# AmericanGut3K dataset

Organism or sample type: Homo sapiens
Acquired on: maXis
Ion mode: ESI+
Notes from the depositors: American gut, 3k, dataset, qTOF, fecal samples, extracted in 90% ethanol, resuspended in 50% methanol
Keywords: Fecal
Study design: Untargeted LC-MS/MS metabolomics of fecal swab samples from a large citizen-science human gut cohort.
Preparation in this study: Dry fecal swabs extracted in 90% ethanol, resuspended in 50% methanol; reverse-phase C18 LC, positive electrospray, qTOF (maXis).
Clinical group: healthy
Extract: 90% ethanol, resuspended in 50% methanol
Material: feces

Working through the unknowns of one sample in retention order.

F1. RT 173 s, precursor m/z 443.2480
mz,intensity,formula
89.0589,999,C4H9O2+
103.0742,139,C5H11O2+
131.0685,137,
133.0854,679,C6H13O3+
134.0922,102,
146.1111,87,
161.0811,152,C7H13O4+
177.1115,606,
187.0851,94,
197.0477,80,
225.0878,94,
235.0297,94,C4H11O11+
239.1523,77,
293.1428,80,
303.0907,87,C9H19O11+ (C10H20 lost)
316.1339,104,
360.2466,87,
371.2225,104,
382.0704,89,
415.2635,490,
416.2646,181,
429.2809,75,
Tentative composition C19H39O11+. Estimated probability 0.58.
Candidates for C19H38O11 [M+H]+, with the chance of each: O=C(O)CCOCCOCCOCCOCCOCCOCCOCCOCCO: 0.38; not listed: 0.62

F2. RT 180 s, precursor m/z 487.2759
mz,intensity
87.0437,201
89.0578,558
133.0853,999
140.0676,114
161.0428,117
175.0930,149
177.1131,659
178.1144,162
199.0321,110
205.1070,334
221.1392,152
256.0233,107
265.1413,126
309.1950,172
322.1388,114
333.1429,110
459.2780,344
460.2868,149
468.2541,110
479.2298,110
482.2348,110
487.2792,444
Tentative composition C21H43O12+.

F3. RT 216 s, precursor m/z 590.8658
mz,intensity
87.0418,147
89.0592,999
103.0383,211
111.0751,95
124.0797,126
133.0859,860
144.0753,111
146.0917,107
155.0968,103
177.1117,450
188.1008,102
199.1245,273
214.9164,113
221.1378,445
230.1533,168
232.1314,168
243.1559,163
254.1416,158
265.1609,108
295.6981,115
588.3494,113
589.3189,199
Small ions: 146.0917 C5H12N3O2+, 133.0859 C6H13O3+, 103.0383 C4H7O3+, 89.0592 C4H9O2+. Commonly read as 133.0859 (polyethylene glycol unit), 89.0592 (polyethylene glycol unit), though other structures fit. No formula scored well. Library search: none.
